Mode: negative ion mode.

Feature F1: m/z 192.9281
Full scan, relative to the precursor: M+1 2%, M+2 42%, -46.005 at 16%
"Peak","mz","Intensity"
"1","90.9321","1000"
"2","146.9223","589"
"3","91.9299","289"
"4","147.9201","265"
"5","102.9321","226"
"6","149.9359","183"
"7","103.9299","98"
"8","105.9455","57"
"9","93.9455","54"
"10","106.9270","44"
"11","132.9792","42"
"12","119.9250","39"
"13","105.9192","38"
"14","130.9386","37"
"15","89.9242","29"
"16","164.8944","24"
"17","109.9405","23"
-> Reads as inorganic or metal-containing ion. Confidence 0.80. Retention time: 365 s. CE 21.5.

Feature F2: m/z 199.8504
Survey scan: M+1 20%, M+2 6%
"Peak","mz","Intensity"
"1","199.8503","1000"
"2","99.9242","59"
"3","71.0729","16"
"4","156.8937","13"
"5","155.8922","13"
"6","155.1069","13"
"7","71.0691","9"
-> Reads as inorganic or metal-containing ion. Confidence 0.80. Retention time: 366 s. CE 21.5.

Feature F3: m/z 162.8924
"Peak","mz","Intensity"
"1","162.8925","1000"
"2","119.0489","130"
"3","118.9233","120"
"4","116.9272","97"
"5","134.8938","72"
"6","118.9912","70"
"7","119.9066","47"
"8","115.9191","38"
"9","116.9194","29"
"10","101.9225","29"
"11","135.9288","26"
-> Reads as inorganic or metal-containing ion. Confidence 0.80. The spectrum may be mixed. Retention time: 365 s. CE 21.5.

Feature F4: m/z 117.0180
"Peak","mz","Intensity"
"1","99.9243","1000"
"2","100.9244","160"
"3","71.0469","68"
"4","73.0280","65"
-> Reads as inorganic or metal-containing ion. A better scan would help confirm this. Confidence 0.78. The spectrum may be mixed. Retention time: 364 s. CE 21.5.

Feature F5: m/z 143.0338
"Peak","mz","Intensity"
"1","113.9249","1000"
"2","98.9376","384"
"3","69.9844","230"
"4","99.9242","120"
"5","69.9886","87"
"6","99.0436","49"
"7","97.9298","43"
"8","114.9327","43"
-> Reads as inorganic or metal-containing ion. Confidence 0.80. The spectrum may be mixed. Retention time: 364 s. CE 21.5.

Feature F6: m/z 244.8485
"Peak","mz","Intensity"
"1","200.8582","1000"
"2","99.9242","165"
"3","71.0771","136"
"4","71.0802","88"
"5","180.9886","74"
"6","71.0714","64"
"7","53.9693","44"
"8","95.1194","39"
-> Reads as inorganic or metal-containing ion. Confidence 0.80. Retention time: 364 s. CE 21.5.

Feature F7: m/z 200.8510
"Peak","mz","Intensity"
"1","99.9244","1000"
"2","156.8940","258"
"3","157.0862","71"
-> Reads as inorganic or metal-containing ion. A better scan would help confirm this. Confidence 0.78. The spectrum may be mixed. Retention time: 363 s. CE 21.5.

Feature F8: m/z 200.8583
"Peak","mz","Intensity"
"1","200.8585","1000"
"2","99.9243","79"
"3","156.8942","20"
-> Reads as inorganic or metal-containing ion. A better scan would help confirm this. Confidence 0.78. Retention time: 365 s. CE 21.5.

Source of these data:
Sample origin: Solanum lycopersicum
Mass spectrometer: Thermo Q Exactive Plus Orbitrap
Study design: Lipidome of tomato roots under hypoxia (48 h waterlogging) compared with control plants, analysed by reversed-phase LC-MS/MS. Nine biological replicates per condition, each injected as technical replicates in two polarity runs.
This injection: method: C30 reversed phase, negative mode; treatment: control (no waterlogging); strain: Moneymaker; extract: isopropanol/chloroform/methanol lipid extraction; material: roots
Title: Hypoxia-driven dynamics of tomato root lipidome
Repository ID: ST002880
